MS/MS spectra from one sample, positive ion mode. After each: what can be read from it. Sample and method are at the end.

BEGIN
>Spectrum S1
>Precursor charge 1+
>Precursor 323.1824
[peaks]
[58.0656, 103] "C3H8N+"
[60.0560, 1000]
[70.0654, 104] "C4H8N+"
[72.0810, 92] "C4H10N+"
[84.0809, 191] "C5H10N+"
[123.0552, 99] "C6H7N2O+"
[127.0865, 471] "C6H11N2O+ (loss of C8H12N4O2)"
[146.0598, 68] "C9H8NO+ (loss of C5H15N5O2)"
[162.0549, 123] "C9H8NO2+ (loss of C5H15N5O)"
[180.0768, 73] "C8H10N3O2+ (loss of C6H13N3O)"
[180.1129, 67] "C9H14N3O+ (loss of C5H9N3O2)"
[236.1277, 81]
[238.1549, 62] "C12H20N3O2+ (loss of C2H3N3O)"
[264.1340, 225] "C13H18N3O3+ (loss of CH5N3)"
END
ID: Ion formula probably C14H23N6O3+. Confidence 0.58. RT = 27 s

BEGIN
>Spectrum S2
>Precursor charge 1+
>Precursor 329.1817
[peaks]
[70.0654, 1000] "C4H8N+"
[72.0810, 224] "C4H10N+"
[84.0809, 76] "C5H10N+"
[87.0553, 81] "C3H7N2O+"
[184.1081, 137] "C8H14N3O2+ (loss of C6H11NO3)"
[195.0762, 94] "C9H11N2O3+ (loss of C5H14N2O2)"
[212.1031, 87] "C9H14N3O3+ (loss of C5H11NO2)"
[215.1391, 553] "C10H19N2O3+ (loss of C4H6N2O2)"
[225.1234, 450] "C11H17N2O3+ (loss of C3H8N2O2)"
[253.1181, 300] "C12H17N2O4+ (loss of C2H8N2O)"
[294.1445, 82] "C14H20N3O4+ (loss of H2O + NH3)"
[295.1281, 588]
[311.1703, 88] "C14H23N4O4+ (loss of H2O)"
[312.1546, 194] "C14H22N3O5+ (loss of NH3)"
END
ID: Tentatively Asn-Pro-Val, CC(C)C(NC(=O)C1CCCN1C(=O)C(N)CC(N)=O)C(=O)O or a related isomer (C14H24N4O5, [M+H]+). Confidence 0.69. RT = 29 s.
Chance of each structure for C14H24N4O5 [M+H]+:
- Asn-Pro-Val, CC(C)C(NC(=O)C1CCCN1C(=O)C(N)CC(N)=O)C(=O)O: 69%
- not listed: 31%

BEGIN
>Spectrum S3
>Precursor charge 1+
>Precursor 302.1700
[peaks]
[60.0448, 100] "C2H6NO+"
[70.0654, 1000] "C4H8N+"
[72.0810, 150] "C4H10N+"
[84.0808, 37]
[86.0963, 24]
[118.0861, 51] "C5H12NO2+ (loss of C8H12N2O3)"
[127.0389, 34]
[157.0971, 608] "C7H13N2O2+ (loss of C6H11NO3)"
[169.1335, 27]
[185.0919, 339] "C8H13N2O3+ (loss of C5H11NO2)"
[215.1390, 620] "C10H19N2O3+ (loss of C3H5NO2)"
[216.1423, 25]
[243.1703, 46] "C12H23N2O3+ (loss of CHNO2)"
[302.1702, 120] "C13H24N3O5+ (precursor)"
END
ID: Likely Ser-Pro-Val, CC(C)C(NC(=O)C1CCCN1C(=O)C(N)CO)C(=O)O or a close isomer (C13H23N3O5, [M+H]+). Likely class: Carboxylic acids and derivatives. Confidence 0.73. RT = 29 s.
Chance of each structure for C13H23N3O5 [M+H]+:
- Ser-Pro-Val, CC(C)C(NC(=O)C1CCCN1C(=O)C(N)CO)C(=O)O: 73%
- not listed: 27%

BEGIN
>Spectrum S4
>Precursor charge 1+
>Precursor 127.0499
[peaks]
[56.0500, 29] "C3H6N+ (loss of C2HNO2)"
[82.0288, 23] "C4H4NO+ (loss of CH3NO)"
[82.0652, 79]
[84.0444, 151] "C4H6NO+ (loss of HNCO)"
[84.0808, 187]
[86.9926, 24]
[100.0242, 64]
[100.0757, 32]
[105.0032, 62]
[109.0286, 28]
[109.0396, 90] "C5H5N2O+ (loss of H2O)"
[110.0236, 346] "C5H4NO2+ (loss of NH3)"
[118.0349, 28]
[127.0501, 1000] "C5H7N2O2+ (precursor)"
END
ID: Likely Thymine, Cc1cnc(O)nc1O (C5H6N2O2, [M+H]+). Likely class: Diazines. Confidence 0.86. RT = 30 s.
Chance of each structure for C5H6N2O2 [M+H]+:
- Thymine, Cc1cnc(O)nc1O: 86%
- not listed: 14%

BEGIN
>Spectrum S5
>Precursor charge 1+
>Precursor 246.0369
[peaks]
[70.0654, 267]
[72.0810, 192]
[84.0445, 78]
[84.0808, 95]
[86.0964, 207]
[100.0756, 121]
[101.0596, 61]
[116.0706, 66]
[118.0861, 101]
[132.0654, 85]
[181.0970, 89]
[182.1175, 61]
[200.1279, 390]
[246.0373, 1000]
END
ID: Ion formula C10H9NNaO5+; adduct and structure open. Another ion of the same compound would help confirm this. RT = 30 s

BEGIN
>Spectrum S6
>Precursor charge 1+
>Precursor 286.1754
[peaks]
[70.0654, 1000] "C4H8N+"
[72.0810, 69] "C4H10N+"
[84.0808, 39]
[86.0964, 60] "C5H12N+"
[98.0599, 35]
[141.1021, 373] "C7H13N2O+ (loss of C6H11NO3)"
[169.0971, 268] "C8H13N2O2+ (loss of C5H11NO2)"
[169.1332, 37]
[173.0920, 67] "C7H13N2O3+ (loss of C6H11NO)"
[185.0920, 38]
[187.1074, 77] "C8H15N2O3+ (loss of C5H9NO)"
[215.1391, 764] "C10H19N2O3+ (loss of C3H5NO)"
[216.1424, 43]
[286.1757, 141] "C13H24N3O4+ (precursor)"
END
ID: Tentatively Ala-Pro-Val, CC(N)C(=O)N1CCCC1C(=O)NC(C(=O)O)C(C)C or a related isomer (C13H23N3O4, [M+H]+). Confidence 0.65. RT = 31 s.
Chance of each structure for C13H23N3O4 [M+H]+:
- Ala-Pro-Val, CC(N)C(=O)N1CCCC1C(=O)NC(C(=O)O)C(C)C: 65%
- not listed: 35%

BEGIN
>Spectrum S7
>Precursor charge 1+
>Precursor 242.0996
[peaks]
[83.0604, 60]
[84.0445, 43] "C4H6NO+ (loss of C5H11NaO4)"
[84.0808, 39] "C5H10N+ (loss of C4H7NaO5)"
[86.0965, 76] "C5H12N+ (loss of C4H5NaO5)"
[112.0368, 113] "C3H7NNaO2+ (loss of C6H10O3)"
[129.0656, 24]
[141.1021, 45]
[153.0521, 98] "C6H10NaO3+ (loss of C3H7NO2)"
[162.0550, 23]
[196.1442, 20]
[197.1281, 51]
[224.0897, 119] "C9H15NNaO4+ (loss of H2O)"
[225.1597, 70]
[242.0997, 1000] "C9H17NNaO5+ (precursor)"
END
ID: Likely pantothenic acid, CC(C)(CO)C(O)C(=O)NCCC(=O)O (C9H17NO5, [M+Na]+). Likely class: Organooxygen compounds. This scan alone may not settle the call. Confidence 0.71. RT = 33 s.
Chance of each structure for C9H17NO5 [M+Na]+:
- pantothenic acid, CC(C)(CO)C(O)C(=O)NCCC(=O)O: 71%
- 3-[(2,4-dihydroxy-4-methylpentanoyl)amino]propanoic acid, CC(C)(O)CC(O)C(=O)NCCC(=O)O: 6%
- CC(C)(CO)C(O)C(=O)OCCC(N)=O: 5%
- not listed: 18%

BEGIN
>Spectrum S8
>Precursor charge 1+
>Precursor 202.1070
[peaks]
[70.0654, 145] "C4H8N+ (loss of C5H8O4)"
[72.0446, 154] "C3H6NO+ (loss of C6H10O3)"
[73.0286, 158] "C3H5O2+ (loss of C6H11NO2)"
[86.0964, 430] "C5H12N+ (loss of C4H4O4)"
[98.0236, 262] "C4H4NO2+ (loss of C5H12O2)"
[116.0341, 340] "C4H6NO3+ (piece *C(=O)NCCC(=O)O)"
[124.0756, 322] "C7H10NO+ (loss of C2H6O3)"
[142.0862, 365] "C7H12NO2+ (loss of C2H4O2)"
[156.1022, 145] "C8H14NO2+ (loss of CH2O2)"
[156.1382, 644]
[160.0968, 125] "C7H14NO3+ (loss of C2H2O)"
[162.0549, 120]
[184.0967, 401] "C9H14NO3+ (loss of H2O)"
[202.1073, 1000] "C9H16NO4+ (precursor)"
END
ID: Likely pantothenic acid, CC(C)(CO)C(O)C(=O)NCCC(=O)O (C9H17NO5, [M+H-H2O]+). Confidence 0.84. RT = 33 s.
Chance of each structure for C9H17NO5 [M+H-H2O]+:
- pantothenic acid, CC(C)(CO)C(O)C(=O)NCCC(=O)O: 84%
- not listed: 16%

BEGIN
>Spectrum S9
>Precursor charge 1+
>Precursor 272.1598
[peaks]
[70.0654, 607] "C4H8N+"
[72.0810, 102] "C4H10N+"
[84.0807, 84] "C5H10N+ (loss of C7H12N2O4)"
[86.0965, 1000] "C5H12N+ (loss of C7H10N2O4)"
[112.0869, 75] "C5H10N3+ (loss of C7H12O4)"
[116.0705, 156] "C5H10NO2+ (loss of C7H12N2O2)"
[127.0864, 105] "C6H11N2O+ (loss of C6H11NO3)"
[130.0498, 248] "C5H8NO3+ (loss of C7H14N2O)"
[143.1179, 170] "C7H15N2O+ (loss of C5H7NO3)"
[158.0922, 68] "C6H12N3O2+ (loss of C6H10O2)"
[175.1189, 522]
[187.0712, 271] "C7H11N2O4+ (loss of C5H11N)"
[215.1390, 468] "C10H19N2O3+ (loss of C2H3NO)"
[225.1232, 74] "C11H17N2O3+ (loss of CH5NO)"
END
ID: Ion formula probably C12H22N3O4+. Confidence 0.74. RT = 34 s

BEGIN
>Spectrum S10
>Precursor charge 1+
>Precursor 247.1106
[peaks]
[56.0499, 312] "C3H6N+ (loss of C7H13NO3S)"
[61.0110, 88] "C2H5S+ (loss of C8H14N2O3)"
[70.0654, 236] "C4H8N+ (loss of C6H11NO3S)"
[72.0810, 89] "C4H10N+ (loss of C6H9NO3S)"
[86.0964, 349] "C5H12N+ (loss of C5H7NO3S)"
[88.0393, 142] "C3H6NO2+ (loss of C7H13NOS)"
[104.0527, 700] "C4H10NS+ (loss of C6H9NO3)"
[116.0705, 1000] "C5H10NO2+ (loss of C5H9NOS)"
[132.1018, 180] "C6H14NO2+ (loss of C4H5NOS)"
[141.1021, 111] "C7H13N2O+ (loss of C3H6O2S)"
[166.0862, 103] "C9H12NO2+ (loss of CH7NOS)"
[199.1073, 86] "C9H15N2O3+ (loss of CH4S)"
[201.1229, 203] "C9H17N2O3+ (loss of CH2S)"
[247.1091, 173] "C10H19N2O3S+ (precursor)"
END
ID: Likely Methionylproline, CSCCC(N)C(=O)N1CCCC1C(=O)O or a close isomer (C10H18N2O3S, [M+H]+). Likely class: Carboxylic acids and derivatives. Confidence 0.74. RT = 34 s.
Chance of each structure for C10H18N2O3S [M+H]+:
- Methionylproline, CSCCC(N)C(=O)N1CCCC1C(=O)O: 74%
- not listed: 26%

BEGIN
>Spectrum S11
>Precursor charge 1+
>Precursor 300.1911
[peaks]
[70.0654, 601] "C4H8N+"
[84.0810, 20]
[86.0965, 198] "C5H12N+"
[183.1490, 49] "C10H19N2O+ (loss of C4H7NO3)"
[187.1076, 1000] "C8H15N2O3+ (loss of C6H11NO)"
[188.1111, 31]
[211.1441, 60] "C11H19N2O2+ (loss of C3H7NO2)"
[300.1908, 80] "C14H26N3O4+ (precursor)"
END
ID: Likely formula C14H25N3O4 ([M+H]+, ion C14H26N3O4+). Confidence 1.00. RT = 35 s.
Chance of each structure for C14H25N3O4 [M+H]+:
- Ile-Pro-Ala, CCC(C)C(N)C(=O)N1CCCC1C(=O)NC(C)C(=O)O: 16%
- Leu-Pro-Ala, CC(C)CC(N)C(=O)N1CCCC1C(=O)NC(C)C(=O)O: 11%
- not listed: 73%

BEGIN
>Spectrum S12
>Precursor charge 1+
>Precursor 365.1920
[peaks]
[70.0654, 639] "C4H8N+"
[84.0809, 365] "C5H10N+"
[86.0965, 315] "C5H12N+"
[110.0713, 732]
[122.0599, 228] "C7H8NO+"
[138.0549, 221] "C7H8NO2+"
[191.1178, 352] "C11H15N2O+ (loss of C4H14O7)"
[215.1387, 288] "C10H19N2O3+ (loss of C5H10O5)"
[223.1557, 278] "C13H21NO2+•"
[229.1547, 293] "C11H21N2O3+ (loss of C4H8O5)"
[275.1745, 281]
[281.1493, 1000] "C14H21N2O4+ (loss of CH8O4)"
[320.1968, 281]
[365.1884, 279] "C15H29N2O8+ (precursor)"
END
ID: Ion formula probably C15H29N2O8+. This scan alone may not settle the call. Confidence 0.68. RT = 36 s

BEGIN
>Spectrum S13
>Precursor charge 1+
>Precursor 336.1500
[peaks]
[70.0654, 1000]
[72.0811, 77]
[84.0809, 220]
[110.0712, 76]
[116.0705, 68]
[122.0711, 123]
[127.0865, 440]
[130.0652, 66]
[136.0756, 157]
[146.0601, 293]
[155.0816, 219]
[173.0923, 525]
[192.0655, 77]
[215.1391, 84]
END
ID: Small ions: 173.0923 C7H13N2O3+, 155.0816 C7H11N2O2+, 136.0756 C8H10NO+, 130.0652 C9H8N+, 127.0865 C6H11N2O+, 122.0711 C6H8N3+, 116.0705 C5H10NO2+, 110.0712 C5H8N3+, 84.0809 C5H10N+, 72.0811 C4H10N+, 70.0654 C4H8N+. Commonly read as 136.0756 (tyrosine immonium), 84.0809 (lysine or pipecolate immonium), 70.0654 (proline immonium), though other structures fit. No formula scored well. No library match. RT = 36 s

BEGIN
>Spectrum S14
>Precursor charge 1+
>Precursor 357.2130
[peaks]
[70.0654, 776] "C4H8N+"
[84.0808, 91] "C5H10N+"
[86.0965, 180] "C5H12N+"
[129.1019, 48] "C6H13N2O+"
[130.0498, 157] "C5H8NO3+"
[147.0763, 472] "C5H11N2O3+"
[151.0392, 45] "C8H7O3+"
[179.0341, 73] "C9H7O4+ (loss of C7H22N4O)"
[183.1491, 190] "C10H19N2O+ (loss of C6H10N2O4)"
[211.1440, 129] "C11H19N2O2+ (loss of C5H10N2O3)"
[227.1022, 83] "C10H15N2O4+ (loss of C6H14N2O)"
[229.1553, 54] "C11H21N2O3+ (loss of C5H8N2O2)"
[244.1290, 1000] "C10H18N3O4+ (loss of C6H11NO)"
[357.2128, 186] "C16H29N4O5+ (precursor)"
END
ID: Tentatively Ile-Pro-Gln, CCC(C)C(N)C(=O)N1CCCC1C(=O)NC(CCC(N)=O)C(=O)O or a related isomer (C16H28N4O5, [M+H]+). Confidence 0.52. RT = 36 s.
Chance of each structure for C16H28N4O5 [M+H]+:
- Leu-Pro-Gln, CC(C)CC(N)C(=O)N1CCCC1C(=O)NC(CCC(N)=O)C(=O)O: 24%
- Ile-Pro-Gln, CCC(C)C(N)C(=O)N1CCCC1C(=O)NC(CCC(N)=O)C(=O)O: 15%
- not listed: 61%

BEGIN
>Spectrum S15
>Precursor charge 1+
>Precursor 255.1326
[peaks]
[70.0655, 120] "C4H8N+ (loss of C6H12NNaO4)"
[72.0809, 75] "C4H10N+ (loss of C6H10NNaO4)"
[84.0809, 237] "C5H10N+ (loss of C5H10NNaO4)"
[110.0710, 74]
[126.0548, 131] "C6H8NO2+ (loss of C4H12NNaO2)"
[130.0860, 67] "C6H12NO2+ (loss of C4H8NNaO2)"
[142.0475, 259] "C4H9NNaO3+ (loss of C6H11NO)"
[153.0655, 79] "C7H9N2O2+ (loss of C3H11NaO2)"
[155.0816, 83] "C7H11N2O2+ (loss of C3H9NaO2)"
[156.0767, 53]
[209.0909, 50]
[211.1053, 165] "C8H16N2NaO3+ (loss of C2H4O)"
[237.1224, 113]
[255.1323, 1000] "C10H20N2NaO4+ (precursor)"
END
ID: Likely formula C10H20N2O4 ([M+Na]+, ion C10H20N2NaO4+). Confidence 0.85. RT = 36 s

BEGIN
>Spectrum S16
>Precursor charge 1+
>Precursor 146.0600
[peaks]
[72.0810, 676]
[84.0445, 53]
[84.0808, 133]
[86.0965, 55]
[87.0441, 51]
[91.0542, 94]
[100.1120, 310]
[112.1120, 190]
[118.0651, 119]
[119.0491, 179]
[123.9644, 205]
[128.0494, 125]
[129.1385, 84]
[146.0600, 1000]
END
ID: Ion formula probably C9H8NO+. RT = 37 s

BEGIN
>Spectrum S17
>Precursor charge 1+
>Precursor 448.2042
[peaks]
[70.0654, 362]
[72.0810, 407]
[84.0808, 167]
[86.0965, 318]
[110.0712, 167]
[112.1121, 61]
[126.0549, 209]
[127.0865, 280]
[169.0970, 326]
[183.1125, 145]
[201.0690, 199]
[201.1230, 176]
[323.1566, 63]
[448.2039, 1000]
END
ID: Small ions: 169.0970 C8H13N2O2+, 127.0865 C6H11N2O+, 126.0549 C6H8NO2+, 112.1121 C7H14N+, 110.0712 C5H8N3+, 86.0965 C5H12N+, 84.0808 C5H10N+, 72.0810 C4H10N+, 70.0654 C4H8N+. Commonly read as 110.0712 (histidine immonium), 86.0965 (leucine or isoleucine immonium), 84.0808 (lysine or pipecolate immonium), though other structures fit. Candidate ion formulas, none certain: C26H30N3O2S+ (92% of fragment height). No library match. RT = 37 s

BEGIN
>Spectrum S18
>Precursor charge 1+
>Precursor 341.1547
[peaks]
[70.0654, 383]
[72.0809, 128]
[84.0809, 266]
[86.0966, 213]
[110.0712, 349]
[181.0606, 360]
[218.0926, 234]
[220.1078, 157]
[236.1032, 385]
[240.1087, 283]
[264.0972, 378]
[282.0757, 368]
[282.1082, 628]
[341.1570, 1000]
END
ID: Small ions: 110.0712 C5H8N3+, 86.0966 C5H12N+, 84.0809 C5H10N+, 72.0809 C4H10N+, 70.0654 C4H8N+. Commonly read as 110.0712 (histidine immonium), 86.0966 (leucine or isoleucine immonium), 84.0809 (lysine or pipecolate immonium), though other structures fit. No formula scored well. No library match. RT = 37 s

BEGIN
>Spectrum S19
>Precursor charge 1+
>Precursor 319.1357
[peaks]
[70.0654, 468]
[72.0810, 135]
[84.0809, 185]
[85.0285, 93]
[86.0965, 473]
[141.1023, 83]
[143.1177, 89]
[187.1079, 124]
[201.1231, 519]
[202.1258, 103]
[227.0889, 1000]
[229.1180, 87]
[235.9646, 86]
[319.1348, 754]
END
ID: Small ions: 143.1177 C7H15N2O+, 141.1023 C7H13N2O+, 86.0965 C5H12N+, 85.0285 C4H5O2+, 84.0809 C5H10N+, 72.0810 C4H10N+, 70.0654 C4H8N+. Commonly read as 86.0965 (leucine or isoleucine immonium), 84.0809 (lysine or pipecolate immonium), 70.0654 (proline immonium), though other structures fit. No formula scored well. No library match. RT = 38 s

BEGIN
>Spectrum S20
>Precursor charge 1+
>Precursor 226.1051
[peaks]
[70.0654, 250] "C4H8N+ (loss of C5H9NaO4)"
[84.0444, 245] "C4H6NO+ (loss of C5H11NaO3)"
[84.0809, 112] "C5H10N+ (loss of C4H7NaO4)"
[116.0706, 429] "C5H10NO2+ (loss of C4H7NaO2)"
[123.0441, 79] "C7H7O2+ (loss of C2H10NNaO2)"
[126.0890, 364] "C5H13NNaO+ (loss of C4H4O3)"
[149.0711, 95]
[149.0962, 84]
[155.0702, 109] "C8H11O3+ (loss of CH6NNaO)"
[179.0700, 156]
[181.0972, 91]
[183.0648, 120]
[209.0927, 142]
[226.1049, 1000] "C9H17NNaO4+ (precursor)"
END
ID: Ion formula probably C9H17NNaO4+. Confidence 0.54. RT = 38 s.
Chance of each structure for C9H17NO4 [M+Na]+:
- 4-(5-hydroxypentylamino)-4-oxobutanoic acid, O=C(O)CCC(=O)NCCCCCO: 20%
- not listed: 80%

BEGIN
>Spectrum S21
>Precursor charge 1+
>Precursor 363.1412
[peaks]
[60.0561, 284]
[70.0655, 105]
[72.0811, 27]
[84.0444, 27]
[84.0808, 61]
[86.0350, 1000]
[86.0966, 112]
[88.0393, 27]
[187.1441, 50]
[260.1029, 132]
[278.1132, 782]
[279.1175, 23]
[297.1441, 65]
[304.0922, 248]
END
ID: Small ions: 86.0966 C5H12N+, 84.0808 C5H10N+, 70.0655 C4H8N+. No formula scored well. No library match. RT = 38 s

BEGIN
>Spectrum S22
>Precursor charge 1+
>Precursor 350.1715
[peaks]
[70.0654, 852] "C4H8N+"
[72.0810, 30]
[84.0444, 25]
[84.0808, 85] "C5H10N+"
[86.0965, 59] "C5H12N+"
[91.0542, 23]
[110.0709, 27]
[124.0394, 103] "C6H6NO2+"
[136.0756, 350] "C8H10NO+"
[187.1076, 1000] "C8H15N2O3+ (loss of C9H9NO2)"
[188.1109, 28]
[233.1293, 146] "C13H17N2O2+ (loss of C4H7NO3)"
[261.1228, 99] "C14H17N2O3+ (loss of C3H7NO2)"
[350.1725, 143] "C17H24N3O5+ (precursor)"
END
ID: Tentatively Tyr-Pro-Ala, CC(NC(=O)C1CCCN1C(=O)C(N)Cc1ccc(O)cc1)C(=O)O or a related isomer (C17H23N3O5, [M+H]+). Confidence 0.63. RT = 38 s.
Chance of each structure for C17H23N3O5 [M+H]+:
- Tyr-Pro-Ala, CC(NC(=O)C1CCCN1C(=O)C(N)Cc1ccc(O)cc1)C(=O)O: 63%
- not listed: 37%

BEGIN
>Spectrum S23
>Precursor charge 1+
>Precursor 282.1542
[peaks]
[60.0812, 322] "C3H10N+"
[72.0810, 345] "C4H10N+"
[84.0808, 174] "C5H10N+ (loss of C6H14O7)"
[116.0703, 153] "C5H10NO2+ (loss of C6H14O5)"
[122.0604, 131] "C7H8NO+ (loss of C4H16O6)"
[122.0705, 121]
[123.0790, 269]
[134.0600, 405] "C8H8NO+ (loss of C3H16O6)"
[136.0756, 369] "C8H10NO+ (loss of C3H14O6)"
[137.0795, 119]
[176.0702, 133]
[235.1439, 878]
[236.1472, 207]
[282.1528, 1000] "C11H24NO7+ (precursor)"
END
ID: Ion formula probably C11H24NO7+. The call may need more than this one scan. Confidence 0.69. RT = 38 s.
Chance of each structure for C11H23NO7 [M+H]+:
- NC(=O)OCCOCCOCCOCCOCCO: 41%
- not listed: 59%

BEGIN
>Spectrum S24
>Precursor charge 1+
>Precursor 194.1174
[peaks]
[58.0656, 201] "C3H8N+ (loss of C8H8O2)"
[107.0492, 53] "C7H7O+ (loss of C4H9NO)"
[123.0554, 46]
[125.0597, 45] "C7H9O2+ (loss of C4H7N)"
[135.0440, 613] "C8H7O2+ (loss of C3H9N)"
[135.0913, 27]
[148.0392, 27]
[148.1118, 38] "C10H14N+ (loss of CH2O2)"
[149.0600, 67] "C9H9O2+ (loss of C2H7N)"
[153.0546, 148]
[165.0545, 93]
[166.0719, 47]
[167.0336, 29]
[194.1175, 1000] "C11H16NO2+ (precursor)"
END
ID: Likely formula C11H15NO2 ([M+H]+, ion C11H16NO2+). Confidence 0.82. RT = 39 s

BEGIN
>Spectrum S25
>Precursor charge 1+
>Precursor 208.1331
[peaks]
[60.0811, 137] "C3H10N+ (loss of C9H8O2)"
[70.0654, 164] "C4H8N+ (loss of C8H10O2)"
[84.0808, 61] "C5H10N+ (loss of C7H8O2)"
[103.0541, 140] "C8H7+ (loss of C4H11NO2)"
[107.0491, 139] "C7H7O+ (loss of C5H11NO)"
[108.0807, 69] "C7H10N+ (loss of C5H8O2)"
[121.0648, 37] "C8H9O+ (loss of C4H9NO)"
[131.0491, 306] "C9H7O+ (loss of C3H11NO)"
[147.0802, 79] "C10H11O+ (loss of C2H7NO)"
[149.0596, 182] "C9H9O2+ (loss of C3H9N)"
[162.0549, 632]
[181.0967, 82]
[191.1176, 120]
[208.1330, 1000] "C12H18NO2+ (precursor)"
END
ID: Ion formula C12H18NO2+; adduct and structure open. Confidence 0.98. RT = 39 s.
Chance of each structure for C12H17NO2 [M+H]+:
- Phenylalanine betaine, C[N+](C)(C)C(Cc1ccccc1)C(=O)[O-]: 11%
- not listed: 89%

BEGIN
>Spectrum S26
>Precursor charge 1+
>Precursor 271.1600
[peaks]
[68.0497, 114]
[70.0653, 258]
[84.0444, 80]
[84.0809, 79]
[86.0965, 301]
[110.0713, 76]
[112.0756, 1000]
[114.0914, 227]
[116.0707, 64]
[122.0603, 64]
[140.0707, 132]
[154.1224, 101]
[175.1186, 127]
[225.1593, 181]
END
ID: Small ions: 154.1224 C9H16NO+, 122.0603 C7H8NO+, 114.0914 C6H12NO+, 112.0756 C6H10NO+, 110.0713 C5H8N3+, 86.0965 C5H12N+, 84.0809 C5H10N+, 84.0444 C4H6NO+, 70.0653 C4H8N+, 68.0497 C4H6N+. Commonly read as 86.0965 (leucine or isoleucine immonium), 70.0653 (proline immonium), though other structures fit. No formula scored well. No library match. RT = 40 s

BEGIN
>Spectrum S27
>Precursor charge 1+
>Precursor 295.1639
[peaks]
[58.0655, 47] "C3H8N+"
[60.0812, 196] "C3H10N+"
[72.0809, 32] "C4H10N+"
[84.0810, 39] "C5H10N+"
[107.0491, 46] "C7H7O+ (loss of C8H16N2O3)"
[136.0758, 37] "C8H10NO+ (loss of C7H13NO3)"
[162.0912, 74] "C10H12NO+ (loss of C5H11NO3)"
[165.0551, 34] "C9H9O3+ (loss of C6H14N2O)"
[190.0868, 60] "C11H12NO2+ (loss of C4H11NO2)"
[207.1102, 92]
[208.0961, 59] "C11H14NO3+ (loss of C4H9NO)"
[236.1281, 50] "C13H18NO3+ (loss of C2H5NO)"
[249.1597, 35] "C14H21N2O2+ (loss of CH2O2)"
[295.1652, 1000] "C15H23N2O4+ (precursor)"
END
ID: Likely formula C15H23N2O4 ([M]+, ion C15H23N2O4+). Likely class: Carboxylic acids and derivatives. Confidence 0.90. RT = 41 s.
Chance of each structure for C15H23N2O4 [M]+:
- CC(C(=O)NC(Cc1ccc(O)cc1)C(=O)O)[N+](C)(C)C (in silico): 22%
- not listed: 78%

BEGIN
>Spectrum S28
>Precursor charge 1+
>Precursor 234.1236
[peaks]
[56.0500, 99] "C3H6N+ (loss of C9H10N2O2)"
[70.0654, 43] "C4H8N+ (loss of C8H8N2O2)"
[74.0603, 1000] "C3H8NO+ (loss of C9H8N2O)"
[75.0635, 59]
[84.0445, 29]
[85.0285, 76] "C4H5O2+ (loss of C8H11N3)"
[86.0318, 36]
[86.0965, 305] "C5H12N+ (loss of C7H4N2O2)"
[87.0999, 65]
[101.0710, 33]
[132.1018, 262]
[187.1439, 156]
[215.1387, 39]
[234.1236, 307] "C12H16N3O2+ (precursor)"
END
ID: Ion formula probably C12H16N3O2+. The call may need more than this one scan. Confidence 0.83. RT = 41 s

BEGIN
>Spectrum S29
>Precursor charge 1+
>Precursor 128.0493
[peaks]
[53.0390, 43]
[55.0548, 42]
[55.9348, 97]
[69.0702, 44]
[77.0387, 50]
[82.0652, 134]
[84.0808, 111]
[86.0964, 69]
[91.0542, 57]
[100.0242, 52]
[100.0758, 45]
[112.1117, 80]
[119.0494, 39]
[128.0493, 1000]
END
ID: Ion formula C9H6N+; adduct and structure open. Another ion of the same compound would help confirm this. RT = 42 s

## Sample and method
Organism: Homo sapiens
Acquired on: Q Exactive
Study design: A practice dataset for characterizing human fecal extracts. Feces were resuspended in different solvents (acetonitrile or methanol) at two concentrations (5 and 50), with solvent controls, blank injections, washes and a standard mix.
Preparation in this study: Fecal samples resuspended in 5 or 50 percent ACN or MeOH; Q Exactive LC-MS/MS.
Extract: 5% acetonitrile
Material: feces
Project: Fecal characterization test dataset
Accession: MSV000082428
